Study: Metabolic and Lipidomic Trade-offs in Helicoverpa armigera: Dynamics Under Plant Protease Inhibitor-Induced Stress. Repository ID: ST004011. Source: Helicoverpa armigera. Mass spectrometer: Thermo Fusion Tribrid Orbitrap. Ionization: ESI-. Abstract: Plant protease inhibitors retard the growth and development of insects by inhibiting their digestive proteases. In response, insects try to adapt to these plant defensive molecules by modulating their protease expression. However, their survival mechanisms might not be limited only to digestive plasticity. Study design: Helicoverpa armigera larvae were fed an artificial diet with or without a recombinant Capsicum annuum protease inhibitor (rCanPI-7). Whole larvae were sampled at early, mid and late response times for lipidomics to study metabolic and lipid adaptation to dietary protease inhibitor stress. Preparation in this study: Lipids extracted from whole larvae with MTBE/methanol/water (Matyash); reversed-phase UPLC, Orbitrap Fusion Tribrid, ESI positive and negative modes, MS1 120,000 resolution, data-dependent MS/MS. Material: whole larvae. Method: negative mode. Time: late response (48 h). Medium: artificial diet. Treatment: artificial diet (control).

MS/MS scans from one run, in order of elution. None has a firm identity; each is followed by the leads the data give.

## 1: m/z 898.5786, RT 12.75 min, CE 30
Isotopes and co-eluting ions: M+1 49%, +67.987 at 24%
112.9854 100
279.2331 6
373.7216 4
Tentative composition C46H86NNaO12P-. This ion alone may not settle the call. Estimated probability 0.69.
Peaks: m/z 279.2331 C18H31O2-; m/z 112.9854 C2H2NaO4-

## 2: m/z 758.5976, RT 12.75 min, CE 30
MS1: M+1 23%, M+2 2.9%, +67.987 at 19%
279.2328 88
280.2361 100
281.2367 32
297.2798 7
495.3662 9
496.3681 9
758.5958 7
Tentative composition C43H83NO7P-. The selected precursor is its M+2 isotope peak.

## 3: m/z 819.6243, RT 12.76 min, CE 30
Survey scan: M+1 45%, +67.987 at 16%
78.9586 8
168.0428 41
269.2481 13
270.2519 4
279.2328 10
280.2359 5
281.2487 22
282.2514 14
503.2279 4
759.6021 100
Tentatively the lipid SM 38:1;O3 (C43H87N2O7P, [M+HCOO]-). Estimated probability 0.60.
Peaks: m/z 759.6021 C42H84N2O7P- (C2H4O2 lost); m/z 281.2487 C18H33O2-; m/z 279.2328 C18H31O2-; m/z 269.2481 C17H33O2-; m/z 168.0428 C4H11NO4P-; m/z 78.9586 O3P-

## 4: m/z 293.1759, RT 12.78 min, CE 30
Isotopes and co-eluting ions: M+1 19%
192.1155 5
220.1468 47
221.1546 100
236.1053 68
Tentative formulas, best first: C17H25O4- (score 0.90, explains 100%). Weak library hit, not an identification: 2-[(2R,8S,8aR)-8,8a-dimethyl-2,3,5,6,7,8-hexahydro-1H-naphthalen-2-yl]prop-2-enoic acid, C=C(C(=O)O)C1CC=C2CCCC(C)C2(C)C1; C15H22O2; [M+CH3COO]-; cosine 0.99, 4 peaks.

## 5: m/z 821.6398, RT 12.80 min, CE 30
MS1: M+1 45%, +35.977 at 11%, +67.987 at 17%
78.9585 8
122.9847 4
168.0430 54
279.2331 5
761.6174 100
Probably SM 38:0;O3, C43H89N2O7P, as [M+HCOO]-. Estimated probability 0.75.
Peaks: m/z 761.6174 C42H86N2O7P- (C2H4O2 lost); m/z 279.2331 C18H31O2-; m/z 168.0430 C4H11NO4P-; m/z 122.9847 C2H4O4P-; m/z 78.9585 O3P-

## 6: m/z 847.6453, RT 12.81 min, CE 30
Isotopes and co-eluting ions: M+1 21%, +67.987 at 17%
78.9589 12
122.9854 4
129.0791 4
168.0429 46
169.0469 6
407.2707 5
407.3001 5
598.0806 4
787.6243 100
Tentatively the lipid SM 40:2;O3 (C45H89N2O7P, [M+HCOO]-). The selected precursor is its M+2 isotope peak. Estimated probability 0.60.

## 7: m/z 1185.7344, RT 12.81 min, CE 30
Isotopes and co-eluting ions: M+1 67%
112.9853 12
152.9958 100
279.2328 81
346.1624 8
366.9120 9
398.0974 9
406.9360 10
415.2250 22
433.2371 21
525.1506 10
C63H111O16P2-; most likely C63H112O16P2 as [M-H]-. No structure assigned. Estimated probability 0.70.
Ranked candidates for C63H112O16P2 [M-H]-: CCCCCC=CCC=CCCCCCCCC(=O)OCC(O)COP(=O)(O)OCC(O)COP(=O)(O)OCC(COC(=O)CCCCCCCC=CCC=CCCCCC)OC(=O)CCCCCCCC=CCC=CCCCCC: 30%; 1,2,2'-trilinoleoyl-,1'-monolysocardiolipin, CCCCCC=CCC=CCCCCCCCC(=O)OCC(COP(=O)(O)OCC(O)COP(=O)(O)OCC(CO)OC(=O)CCCCCCCC=CCC=CCCCCC)OC(=O)CCCCCCCC=CCC=CCCCCC: 15%; not listed: 55%
Peaks: m/z 366.9120 C5H5O15P2-; m/z 279.2328 C18H31O2-; m/z 152.9958 C3H6O5P-

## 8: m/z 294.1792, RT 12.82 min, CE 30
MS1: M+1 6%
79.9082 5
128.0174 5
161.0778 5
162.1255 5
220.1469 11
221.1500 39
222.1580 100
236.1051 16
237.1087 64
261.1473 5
Ion formula C17H25O4-; adduct and structure open. The selected precursor is its M+1 isotope peak.

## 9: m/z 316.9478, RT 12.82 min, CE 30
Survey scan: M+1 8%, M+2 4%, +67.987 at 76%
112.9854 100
Reads as inorganic or metal-containing ion. Estimated probability 0.65.

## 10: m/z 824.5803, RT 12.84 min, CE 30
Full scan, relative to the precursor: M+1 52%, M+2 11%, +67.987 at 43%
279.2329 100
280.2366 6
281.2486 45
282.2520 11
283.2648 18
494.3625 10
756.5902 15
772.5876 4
Tentatively the lipid PE O-38:2 (C43H84NO7P, [M-H+HCOONa]-). This ion alone may not settle the call. Estimated probability 0.69.
Peaks: m/z 494.3625 C25H53NO6P-; m/z 283.2648 C18H35O2-; m/z 281.2486 C18H33O2-; m/z 279.2329 C18H31O2-

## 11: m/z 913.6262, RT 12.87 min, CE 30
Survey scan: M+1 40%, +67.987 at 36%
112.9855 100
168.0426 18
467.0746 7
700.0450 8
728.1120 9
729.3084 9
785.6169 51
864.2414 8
Tentative composition C47H91N2NaO11P-. This ion alone may not settle the call. Estimated probability 0.82.
Peaks: m/z 112.9855 C2H2NaO4-

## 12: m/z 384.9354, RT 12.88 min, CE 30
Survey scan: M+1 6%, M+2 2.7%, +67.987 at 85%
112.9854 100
Reads as inorganic or metal-containing ion. A better scan would help confirm this. Estimated probability 0.78.

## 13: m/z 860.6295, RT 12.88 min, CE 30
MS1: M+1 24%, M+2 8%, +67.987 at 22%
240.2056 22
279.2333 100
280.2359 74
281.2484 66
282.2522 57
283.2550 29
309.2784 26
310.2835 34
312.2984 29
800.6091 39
Ion formula C47H89NO10P-; adduct and structure open. The selected precursor is its M+2 isotope peak.

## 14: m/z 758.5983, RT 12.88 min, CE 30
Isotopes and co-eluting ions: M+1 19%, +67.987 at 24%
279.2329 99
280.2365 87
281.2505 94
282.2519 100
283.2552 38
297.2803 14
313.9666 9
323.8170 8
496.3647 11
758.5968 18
Ion formula C43H83NO7P-; adduct and structure open. The selected precursor is its M+2 isotope peak.

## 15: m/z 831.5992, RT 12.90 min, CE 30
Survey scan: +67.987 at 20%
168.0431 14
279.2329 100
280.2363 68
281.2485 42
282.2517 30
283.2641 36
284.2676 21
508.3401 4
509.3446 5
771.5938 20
Tentatively the lipid PC 36:2 (C44H84NO8P, [M+HCOO]-). The selected precursor is its M+1 isotope peak. Estimated probability 0.64.
